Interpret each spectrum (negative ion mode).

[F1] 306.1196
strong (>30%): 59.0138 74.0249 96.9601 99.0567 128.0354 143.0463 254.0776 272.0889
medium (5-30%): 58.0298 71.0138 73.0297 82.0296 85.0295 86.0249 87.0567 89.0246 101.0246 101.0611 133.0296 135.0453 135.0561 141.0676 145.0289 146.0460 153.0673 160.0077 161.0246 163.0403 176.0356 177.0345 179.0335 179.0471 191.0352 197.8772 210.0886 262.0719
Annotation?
Ion formula probably C12H20NO8-. CE 27.5.
Peaks: 191.0352 = C10H7O4- loss of C2H13NO4 | 176.0356 = C9H6NO3- loss of C3H14O5 | 163.0403 = C9H7O3- loss of C3H13NO5 | 161.0246 = C9H5O3- loss of C3H15NO5 | 146.0460 = C5H8NO4- loss of C7H12O4 | 145.0289 = C9H5O2- loss of C3H15NO6 | 135.0453 = C8H7O2- loss of C4H13NO6 | 133.0296 = C8H5O2- loss of C4H15NO6 | 128.0354 = C5H6NO3- loss of C7H14O5 | 101.0246 = C4H5O3- | 89.0246 = C3H5O3- | 86.0249 = C3H4NO2- | 85.0295 = C4H5O2- | 82.0296 = C4H4NO- | 74.0249 = C2H4NO2- | 73.0297 = C3H5O2- | 71.0138 = C3H3O2- | 59.0138 = C2H3O2- | 58.0298 = C2H4NO-

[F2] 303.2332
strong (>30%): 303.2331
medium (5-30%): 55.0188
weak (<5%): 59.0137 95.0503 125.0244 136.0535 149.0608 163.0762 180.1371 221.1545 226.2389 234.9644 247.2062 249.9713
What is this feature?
[M-H]- of C20H32O2; a weak lead is 2-methyl-5-[(Z)-tridec-8-enyl]benzene-1,3-diol, CCCCC=CCCCCCCCc1cc(O)c(C)c(O)c1 or something close to it. Class: Phenols. CE 27.5.
Peaks: 303.2331 = C20H31O2- precursor | 247.2062 = C17H27O- loss of C3H4O | 221.1545 = C14H21O2- loss of C6H10 | 163.0762 = C10H11O2- loss of C10H20 | 149.0608 = C9H9O2- loss of C11H22 | 136.0535 = C8H8O2-• | 95.0503 = C6H7O- | 59.0137 = C2H3O2- | 55.0188 = C3H3O-
Candidates for C20H32O2 [M-H]-, with the chance of each: 2-methyl-5-[(Z)-tridec-8-enyl]benzene-1,3-diol, CCCCC=CCCCCCCCc1cc(O)c(C)c(O)c1, p=0.69 | something else, p=0.31

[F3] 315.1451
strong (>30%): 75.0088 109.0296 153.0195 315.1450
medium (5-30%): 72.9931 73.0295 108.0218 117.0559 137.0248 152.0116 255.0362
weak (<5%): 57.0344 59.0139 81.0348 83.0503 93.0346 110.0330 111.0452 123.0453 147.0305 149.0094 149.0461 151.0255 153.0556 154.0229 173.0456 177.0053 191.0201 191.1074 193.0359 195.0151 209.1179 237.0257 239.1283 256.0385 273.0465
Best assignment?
C15H23O7-; most likely C15H24O7 as [M-H]-. No structure assigned. CE 27.5.
Peaks: 315.1450 = C15H23O7- precursor | 153.0195 = C7H5O4- loss of C8H18O3 | 137.0248 = C7H5O3- loss of C8H18O4 | 117.0559 = C5H9O3- loss of C10H14O4 | 109.0296 = C6H5O2- | 93.0346 = C6H5O- | 75.0088 = C2H3O3- | 73.0295 = C3H5O2- | 72.9931 = C2HO3-

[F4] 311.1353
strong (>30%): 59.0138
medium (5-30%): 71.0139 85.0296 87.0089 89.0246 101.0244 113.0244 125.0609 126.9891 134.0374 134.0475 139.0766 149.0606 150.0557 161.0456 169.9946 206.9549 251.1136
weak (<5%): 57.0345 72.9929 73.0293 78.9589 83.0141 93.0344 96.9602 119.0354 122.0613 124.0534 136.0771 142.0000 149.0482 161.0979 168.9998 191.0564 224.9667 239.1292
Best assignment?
Neutral losses: C2H4O2 to 251.1136. Fragments with one fitting formula: 161.0456 C6H9O5-, 134.0475 C5H4N5-, 101.0244 C4H5O3-, 89.0246 C3H5O3-, 87.0089 C3H3O3-, 85.0296 C4H5O2-, 71.0139 C3H3O2-, 59.0138 C2H3O2-. Tentative formulas, best first: C12H23O9-, score 0.41. CE 27.5.

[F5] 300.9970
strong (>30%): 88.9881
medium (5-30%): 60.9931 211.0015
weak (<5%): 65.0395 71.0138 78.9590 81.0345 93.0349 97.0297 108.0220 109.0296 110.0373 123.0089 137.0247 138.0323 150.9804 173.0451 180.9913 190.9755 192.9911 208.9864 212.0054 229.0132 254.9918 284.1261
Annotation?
Tentative formulas, best first: C8H10ClO10-, score 0.53; C7H10O11P-, score 0.47. The first would be C8H10O10 as [M+Cl]-. If C8H10ClO10-: main product ions: 211.0015 C6H8ClO6-, 88.9881 C2HO4-, 60.9931 CHO3-. CE 27.5.

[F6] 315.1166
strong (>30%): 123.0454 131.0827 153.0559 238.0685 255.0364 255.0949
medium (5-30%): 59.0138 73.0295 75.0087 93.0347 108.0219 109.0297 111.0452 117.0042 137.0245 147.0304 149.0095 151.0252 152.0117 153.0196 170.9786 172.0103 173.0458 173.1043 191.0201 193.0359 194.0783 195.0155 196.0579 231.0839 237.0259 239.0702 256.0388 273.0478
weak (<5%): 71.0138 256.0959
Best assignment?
Neutral losses: C2H4O2 to 255.0949. Fragments with one fitting formula: 173.0458 C7H9O5-, 147.0304 C5H7O5-, 131.0827 C5H11N2O2-, 123.0454 C7H7O2-, 111.0452 C6H7O2-, 109.0297 C6H5O2-, 93.0347 C6H5O-, 75.0087 C2H3O3-, 73.0295 C3H5O2-, 59.0138 C2H3O2-. Commonly read as 93.0347 (phenolate), though other structures fit. CE 27.5.

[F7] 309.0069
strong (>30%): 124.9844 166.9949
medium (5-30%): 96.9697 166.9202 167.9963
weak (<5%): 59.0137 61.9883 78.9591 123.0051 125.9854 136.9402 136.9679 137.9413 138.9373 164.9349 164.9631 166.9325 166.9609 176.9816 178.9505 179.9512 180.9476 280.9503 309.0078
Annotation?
Likely inorganic or metal-containing ion. CE 27.5.

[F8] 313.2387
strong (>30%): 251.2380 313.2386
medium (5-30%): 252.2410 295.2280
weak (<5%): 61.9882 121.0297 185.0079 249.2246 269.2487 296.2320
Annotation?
A weak lead: FA 18:1;O2, C18H34O4, [M-H]-. CE 27.5.
Peaks: 313.2386 = C18H33O4- precursor | 295.2280 = C18H31O3- loss of H2O | 251.2380 = C17H31O- loss of CH2O3

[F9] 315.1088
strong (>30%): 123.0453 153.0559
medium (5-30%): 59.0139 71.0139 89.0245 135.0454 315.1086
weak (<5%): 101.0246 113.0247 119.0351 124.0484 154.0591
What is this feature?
[M-H]- of C14H20O8; a weak lead is Cimidahurinine, OCCc1ccc(O)c(OC2OC(CO)C(O)C(O)C2O)c1 or something close to it. Class: Organooxygen compounds. CE 27.5.
Peaks: 315.1086 = C14H19O8- precursor | 153.0559 = C8H9O3- loss of C6H10O5 | 135.0454 = C8H7O2- loss of C6H12O6 | 123.0453 = C7H7O2- loss of C7H12O6 | 89.0245 = C3H5O3- | 71.0139 = C3H3O2- | 59.0139 = C2H3O2-
Candidates for C14H20O8 [M-H]-, with the chance of each: 2-Hydroxy-4-(2-hydroxyethyl)phenyl-beta-D-glucopyranoside, OCCc1ccc(OC2OC(CO)C(O)C(O)C2O)c(O)c1, p=0.10 | Cimidahurinine, OCCc1ccc(O)c(OC2OC(CO)C(O)C(O)C2O)c1, p=0.05 | something else, p=0.85

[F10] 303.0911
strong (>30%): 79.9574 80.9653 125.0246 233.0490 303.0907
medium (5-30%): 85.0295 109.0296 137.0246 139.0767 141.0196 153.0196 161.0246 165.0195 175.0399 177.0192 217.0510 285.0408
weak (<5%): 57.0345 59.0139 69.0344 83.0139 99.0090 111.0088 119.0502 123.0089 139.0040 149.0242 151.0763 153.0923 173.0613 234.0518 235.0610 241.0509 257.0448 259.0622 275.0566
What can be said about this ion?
Tentative formulas, best first: C13H19O6S-, score 0.84. The first would be C13H20O6S as [M-H]-. If C13H19O6S-: peaks explained: 233.0490 C9H13O5S-, 217.0510 C12H9O4-, 175.0399 C10H7O3-, 165.0195 C8H5O4-, 161.0246 C9H5O3-, 153.0196 C7H5O4-, 141.0196 C6H5O4-, 139.0767 C8H11O2-, 137.0246 C7H5O3-, 125.0246 C6H5O3-, 109.0296 C6H5O2-, 85.0295 C4H5O2-, 80.9653 HO3S-, 59.0139 C2H3O2-. CE 27.5.

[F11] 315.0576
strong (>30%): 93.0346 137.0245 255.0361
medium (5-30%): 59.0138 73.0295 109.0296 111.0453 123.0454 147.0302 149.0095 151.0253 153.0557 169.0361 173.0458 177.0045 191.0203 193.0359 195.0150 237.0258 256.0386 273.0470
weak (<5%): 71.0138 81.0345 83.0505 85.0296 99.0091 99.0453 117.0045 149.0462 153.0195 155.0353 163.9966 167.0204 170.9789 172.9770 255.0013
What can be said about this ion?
Neutral losses: C2H4O2 to 255.0361. Fragments with one fitting formula: 147.0302 C5H7O5-, 111.0453 C6H7O2-, 109.0296 C6H5O2-, 93.0346 C6H5O-, 73.0295 C3H5O2-, 59.0138 C2H3O2-. Commonly read as 93.0346 (phenolate), though other structures fit. Tentative formulas, best first: C9H15O12-, score 0.39. CE 27.5.

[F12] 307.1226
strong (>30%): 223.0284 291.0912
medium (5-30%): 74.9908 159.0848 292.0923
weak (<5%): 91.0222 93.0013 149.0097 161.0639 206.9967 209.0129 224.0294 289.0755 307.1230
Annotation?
Tentative formulas, best first: C13H23O6S-, score 0.56. The first would be C13H24O6S as [M-H]-. If C13H23O6S-: fragments: 291.0912 C12H19O6S-, 223.0284 C7H11O6S-, 159.0848 C8H15OS-, 74.9908 C2H3OS-. CE 27.5.

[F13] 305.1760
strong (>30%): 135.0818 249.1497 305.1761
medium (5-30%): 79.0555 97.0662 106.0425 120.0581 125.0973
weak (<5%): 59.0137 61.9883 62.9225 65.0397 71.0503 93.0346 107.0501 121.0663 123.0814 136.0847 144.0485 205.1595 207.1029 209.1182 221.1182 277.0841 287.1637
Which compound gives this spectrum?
A weak lead: FA 18:5;O2, C18H26O4, [M-H]-. CE 27.5.
Peaks: 305.1761 = C18H25O4- precursor | 249.1497 = C15H21O3- loss of C3H4O | 205.1595 = C14H21O- loss of C4H4O3 | 135.0818 = C9H11O- loss of C9H14O3 | 125.0973 = C8H13O- loss of C10H12O3 | 97.0662 = C6H9O- | 79.0555 = C6H7- | 71.0503 = C4H7O-

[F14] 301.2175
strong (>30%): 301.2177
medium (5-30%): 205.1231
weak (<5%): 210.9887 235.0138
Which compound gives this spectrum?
C20H29O2-; most likely C20H30O2 as [M-H]-. No structure assigned. CE 27.5.
Peaks: 301.2177 = C20H29O2- precursor | 205.1231 = C13H17O2- loss of C7H12

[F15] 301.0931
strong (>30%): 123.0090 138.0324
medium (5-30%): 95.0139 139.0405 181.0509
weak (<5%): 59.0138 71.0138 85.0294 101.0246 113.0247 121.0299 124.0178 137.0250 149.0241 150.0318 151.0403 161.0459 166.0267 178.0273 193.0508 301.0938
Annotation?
[M-H]- of C13H18O8; a weak lead is Tachioside, COc1cc(OC2OC(CO)C(O)C(O)C2O)ccc1O or something close to it. Class: Organooxygen compounds. CE 27.5.
Peaks: 301.0938 = C13H17O8- precursor | 181.0509 = C9H9O4- loss of C4H8O4 | 139.0405 = C7H7O3- loss of C6H10O5 | 138.0324 = C7H6O3-• | 95.0139 = C5H3O2-
Candidates for C13H18O8 [M-H]-, with the chance of each: Tachioside, COc1cc(OC2OC(CO)C(O)C(O)C2O)ccc1O, p=0.18 | Methoxybenzenediol + O-Hex, COc1cc(O)ccc1OC1OC(CO)C(O)C(O)C1O, p=0.05 | something else, p=0.77

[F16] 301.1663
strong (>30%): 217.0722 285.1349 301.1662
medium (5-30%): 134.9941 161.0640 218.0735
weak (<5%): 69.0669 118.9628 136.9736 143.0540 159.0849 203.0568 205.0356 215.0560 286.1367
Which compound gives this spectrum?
Tentative formulas, best first: C15H25O6-, score 0.66. The first would be C15H26O6 as [M-H]-. If C15H25O6-: peaks explained: 285.1349 C14H21O6-, 217.0722 C9H13O6-, 203.0568 C8H11O6-, 134.9941 C3H3O6-. CE 27.5.

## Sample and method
Study organism: Schisandra chinensis
Acquired on: Q Exactive
Project: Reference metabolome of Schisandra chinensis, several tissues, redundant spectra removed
